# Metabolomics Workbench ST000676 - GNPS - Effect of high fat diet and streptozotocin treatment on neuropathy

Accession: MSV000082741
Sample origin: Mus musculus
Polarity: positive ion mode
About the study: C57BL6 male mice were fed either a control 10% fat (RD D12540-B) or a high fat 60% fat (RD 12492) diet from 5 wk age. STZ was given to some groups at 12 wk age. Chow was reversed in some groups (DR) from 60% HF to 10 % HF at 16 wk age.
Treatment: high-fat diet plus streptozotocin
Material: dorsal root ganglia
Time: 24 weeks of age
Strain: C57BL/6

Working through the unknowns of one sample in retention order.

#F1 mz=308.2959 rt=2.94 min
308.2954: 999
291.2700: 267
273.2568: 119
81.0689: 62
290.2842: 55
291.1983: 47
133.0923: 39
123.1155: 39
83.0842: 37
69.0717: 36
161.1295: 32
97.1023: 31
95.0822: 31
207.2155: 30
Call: A weak lead: FA 20:2 amide, C20H37NO, [M+H]+. Confidence 0.59.
Annotated peaks: 308.2954 = precursor; 291.2700 = C20H35O+; 290.2842 = C20H36N+; 273.2568 = C20H33+; 97.1023 = C7H13+; 81.0689 = C6H9+

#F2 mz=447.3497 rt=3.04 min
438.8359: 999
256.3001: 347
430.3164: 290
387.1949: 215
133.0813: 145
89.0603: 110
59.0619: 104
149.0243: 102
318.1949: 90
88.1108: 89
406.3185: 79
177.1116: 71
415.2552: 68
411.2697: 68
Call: Tentative composition C28H47O4+. This scan alone may not settle the call.

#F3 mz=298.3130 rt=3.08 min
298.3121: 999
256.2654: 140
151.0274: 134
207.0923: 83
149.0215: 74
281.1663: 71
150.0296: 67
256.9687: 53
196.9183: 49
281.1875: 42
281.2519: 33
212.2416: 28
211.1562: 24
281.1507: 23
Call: Mass differences fit C3H6 to 256.2654. Formula: undetermined. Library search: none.

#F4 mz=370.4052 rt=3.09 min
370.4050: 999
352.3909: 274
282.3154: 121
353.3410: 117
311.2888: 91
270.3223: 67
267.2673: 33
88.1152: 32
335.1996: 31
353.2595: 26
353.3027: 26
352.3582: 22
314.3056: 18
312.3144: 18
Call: Tentative composition C24H52NO+. This scan alone may not settle the call.

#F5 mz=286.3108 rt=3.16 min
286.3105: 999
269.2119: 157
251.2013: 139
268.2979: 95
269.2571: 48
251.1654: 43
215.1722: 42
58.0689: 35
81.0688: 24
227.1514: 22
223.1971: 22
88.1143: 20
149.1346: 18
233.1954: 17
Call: Mass differences fit H2O to 268.2979. Formula: undetermined. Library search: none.

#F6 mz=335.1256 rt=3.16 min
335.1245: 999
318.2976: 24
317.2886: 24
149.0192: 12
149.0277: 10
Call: Composition C19H20NaO4+; not identified further. This ion alone may not settle the call.

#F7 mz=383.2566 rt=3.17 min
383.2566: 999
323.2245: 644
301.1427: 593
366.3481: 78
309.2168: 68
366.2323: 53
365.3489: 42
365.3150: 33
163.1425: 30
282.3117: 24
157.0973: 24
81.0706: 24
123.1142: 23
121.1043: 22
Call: Composition C20H40KO4+; not identified further. This ion alone may not settle the call.

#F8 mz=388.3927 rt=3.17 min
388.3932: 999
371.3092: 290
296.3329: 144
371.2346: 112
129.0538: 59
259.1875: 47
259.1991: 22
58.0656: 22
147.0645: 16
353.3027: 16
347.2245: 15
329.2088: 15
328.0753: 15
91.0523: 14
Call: Composition C27H50N+; not identified further.

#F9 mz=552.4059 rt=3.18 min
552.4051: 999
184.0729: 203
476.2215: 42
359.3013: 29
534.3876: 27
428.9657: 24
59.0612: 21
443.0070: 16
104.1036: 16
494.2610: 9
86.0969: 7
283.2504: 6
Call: Likely formula C28H58NO7P ([M+H]+, ion C28H59NO7P+). This scan alone may not settle the call. Confidence 0.91.
Annotated peaks: 552.4051 = precursor; 184.0729 = C5H15NO4P+

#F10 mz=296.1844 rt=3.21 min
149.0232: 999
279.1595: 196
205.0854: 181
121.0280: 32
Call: Tentatively Dibutyl phthalate, CCCCOC(=O)c1ccccc1C(=O)OCCCC or a related isomer (C16H22O4, [M+NH4]+). Likely class: Benzene and substituted derivatives. Confidence 0.53.
Annotated peaks: 279.1595 = C16H23O4+; 149.0232 = C8H5O3+
Ranked candidates for C16H22O4 [M+NH4]+: Dibutyl phthalate, CCCCOC(=O)c1ccccc1C(=O)OCCCC 53%; Diisobutyl phthalate, CC(C)COC(=O)c1ccccc1C(=O)OCC(C)C 3%; something else 44%

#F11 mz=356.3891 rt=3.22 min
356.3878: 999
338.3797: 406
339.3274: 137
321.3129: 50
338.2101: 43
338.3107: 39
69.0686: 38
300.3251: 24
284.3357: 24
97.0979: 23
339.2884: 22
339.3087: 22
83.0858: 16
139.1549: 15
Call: Tentative composition C23H50NO+. This scan alone may not settle the call. Confidence 0.81.
Annotated peaks: 356.3878 = precursor; 338.3797 = C23H48N+; 300.3251 = C19H42NO+; 83.0858 = C6H11+
Ranked candidates for C23H49NO [M+H]+: 18-(pentylamino)octadecan-7-ol, CCCCCCC(O)CCCCCCCCCCCNCCCCC 28%; 1-(dodecylamino)undecan-2-ol, CCCCCCCCCCCCNCC(O)CCCCCCCCC 5%; 1-(10-methylundecylamino)undecan-2-ol, CCCCCCCCCC(O)CNCCCCCCCCCC(C)C 4%; something else 63%

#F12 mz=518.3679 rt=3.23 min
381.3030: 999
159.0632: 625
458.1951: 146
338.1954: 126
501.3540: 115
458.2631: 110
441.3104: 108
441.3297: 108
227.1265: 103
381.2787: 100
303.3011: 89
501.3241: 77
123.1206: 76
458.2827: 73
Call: Composition C27H52NO8+; not identified further. This scan alone may not settle the call. Confidence 0.96.
Annotated peaks: 441.3104 = C24H43NO6+•; 227.1265 = C12H19O4+

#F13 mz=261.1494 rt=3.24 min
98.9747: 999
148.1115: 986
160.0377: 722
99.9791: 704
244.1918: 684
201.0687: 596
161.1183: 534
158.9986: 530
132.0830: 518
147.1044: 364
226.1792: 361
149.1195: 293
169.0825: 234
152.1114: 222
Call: Formula: undetermined. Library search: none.

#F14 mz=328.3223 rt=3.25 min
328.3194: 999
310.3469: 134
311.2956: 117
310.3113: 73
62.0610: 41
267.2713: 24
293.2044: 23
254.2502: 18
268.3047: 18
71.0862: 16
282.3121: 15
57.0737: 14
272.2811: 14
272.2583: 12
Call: Composition C20H42NO2+; not identified further.

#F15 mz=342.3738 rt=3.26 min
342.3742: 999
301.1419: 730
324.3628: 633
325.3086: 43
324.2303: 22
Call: Tentative composition C22H48NO+.

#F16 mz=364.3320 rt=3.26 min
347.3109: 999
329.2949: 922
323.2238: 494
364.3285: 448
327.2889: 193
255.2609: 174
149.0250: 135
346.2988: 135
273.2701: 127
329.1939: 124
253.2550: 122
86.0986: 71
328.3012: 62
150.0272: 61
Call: Tentative composition C22H42N3O+. This ion alone may not settle the call.

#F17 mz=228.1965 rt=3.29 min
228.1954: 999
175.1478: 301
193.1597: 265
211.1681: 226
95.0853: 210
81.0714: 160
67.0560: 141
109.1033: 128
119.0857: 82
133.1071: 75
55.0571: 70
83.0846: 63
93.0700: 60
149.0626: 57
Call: Mass differences fit NH3 to 211.1681. Tentative formulas, best first: C13H26NO2+ 0.79. Top candidate: [M+H]+ of C13H25NO2. If C13H26NO2+: peaks explained: 211.1681 C13H23O2+, 193.1597 C13H21O+, 175.1478 C13H19+, 119.0857 C9H11+, 95.0853 C7H11+, 93.0700 C7H9+, 83.0846 C6H11+. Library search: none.

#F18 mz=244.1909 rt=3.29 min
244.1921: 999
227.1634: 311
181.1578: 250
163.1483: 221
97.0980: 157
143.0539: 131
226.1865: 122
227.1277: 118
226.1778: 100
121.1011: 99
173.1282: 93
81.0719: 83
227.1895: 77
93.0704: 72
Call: Composition C13H26NO3+; not identified further. This scan alone may not settle the call.

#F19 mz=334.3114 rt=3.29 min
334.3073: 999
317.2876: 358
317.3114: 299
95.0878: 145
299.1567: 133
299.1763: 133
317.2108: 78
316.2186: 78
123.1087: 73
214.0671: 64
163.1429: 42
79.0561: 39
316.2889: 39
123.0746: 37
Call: Formula: undetermined. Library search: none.

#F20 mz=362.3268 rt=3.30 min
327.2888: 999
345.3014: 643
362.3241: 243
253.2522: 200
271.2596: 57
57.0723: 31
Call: Likely the lipid MG 17:0 (C20H40O4, [M+NH4]+). Confidence 0.83.
Annotated peaks: 362.3241 = precursor; 345.3014 = C20H41O4+; 327.2888 = C20H39O3+; 253.2522 = C17H33O+

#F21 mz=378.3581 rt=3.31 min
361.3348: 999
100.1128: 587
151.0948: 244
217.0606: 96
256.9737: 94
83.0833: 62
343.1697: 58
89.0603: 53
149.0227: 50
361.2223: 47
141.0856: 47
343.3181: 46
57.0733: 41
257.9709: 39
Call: Fragments with one fitting formula: 100.1128 C6H14N+, 89.0603 C4H9O2+. Formula: undetermined. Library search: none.

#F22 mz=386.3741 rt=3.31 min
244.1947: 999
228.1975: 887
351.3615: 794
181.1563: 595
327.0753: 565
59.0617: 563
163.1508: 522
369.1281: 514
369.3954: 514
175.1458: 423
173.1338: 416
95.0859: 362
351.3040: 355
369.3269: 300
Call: Fragments with one fitting formula: 173.1338 C13H17+, 95.0859 C7H11+. Formula: undetermined. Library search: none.

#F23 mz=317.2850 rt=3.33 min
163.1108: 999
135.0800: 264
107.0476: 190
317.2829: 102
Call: Tentative composition C20H38NaO+. This ion alone may not settle the call.

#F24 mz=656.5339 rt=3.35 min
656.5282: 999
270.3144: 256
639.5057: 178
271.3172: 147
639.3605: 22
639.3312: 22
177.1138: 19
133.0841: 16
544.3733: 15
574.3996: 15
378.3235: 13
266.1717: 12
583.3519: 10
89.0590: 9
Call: Tentative composition C34H74NO10+. Confidence 0.79.
Annotated peaks: 656.5282 = precursor; 639.5057 = C34H71O10+; 378.3235 = C20H44NO5+; 270.3144 = C18H40N+

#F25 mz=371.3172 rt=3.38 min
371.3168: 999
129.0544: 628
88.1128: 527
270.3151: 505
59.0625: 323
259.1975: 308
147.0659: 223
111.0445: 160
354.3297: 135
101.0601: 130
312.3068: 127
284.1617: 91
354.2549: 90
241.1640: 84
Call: Likely formula C22H42O4 ([M+H]+, ion C22H43O4+).

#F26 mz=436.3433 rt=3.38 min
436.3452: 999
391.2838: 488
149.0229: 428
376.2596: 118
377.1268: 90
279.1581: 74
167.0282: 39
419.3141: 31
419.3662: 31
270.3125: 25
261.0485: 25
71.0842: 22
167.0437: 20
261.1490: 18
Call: Likely formula C26H42O4 ([M+NH4]+, ion C26H46NO4+). Likely class: Benzene and substituted derivatives. This scan alone may not settle the call. Confidence 0.88.
Annotated peaks: 436.3452 = precursor; 419.3141 = C26H43O4+; 391.2838 = C24H39O4+; 376.2596 = C23H36O4+•; 279.1581 = C16H23O4+; 149.0229 = C8H5O3+

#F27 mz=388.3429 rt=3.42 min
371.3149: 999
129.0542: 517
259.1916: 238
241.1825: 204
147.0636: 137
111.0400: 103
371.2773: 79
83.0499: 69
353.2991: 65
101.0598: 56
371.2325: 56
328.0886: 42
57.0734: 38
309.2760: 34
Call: Tentative composition C22H46NO4+. This ion alone may not settle the call. Confidence 0.59.
Annotated peaks: 371.3149 = C22H43O4+; 259.1916 = C14H27O4+; 129.0542 = C6H9O3+; 101.0598 = C5H9O2+; 83.0499 = C5H7O+

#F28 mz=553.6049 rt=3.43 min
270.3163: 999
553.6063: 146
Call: Tentative formulas, best first: C36H77N2O+ 0.28. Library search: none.

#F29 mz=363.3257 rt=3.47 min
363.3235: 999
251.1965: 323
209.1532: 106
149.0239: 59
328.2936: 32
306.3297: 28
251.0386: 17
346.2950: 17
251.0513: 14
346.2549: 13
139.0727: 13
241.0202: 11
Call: Tentative composition C22H44NaO2+. This ion alone may not settle the call. Confidence 0.60.
Annotated peaks: 363.3235 = precursor; 251.1965 = C14H28NaO2+
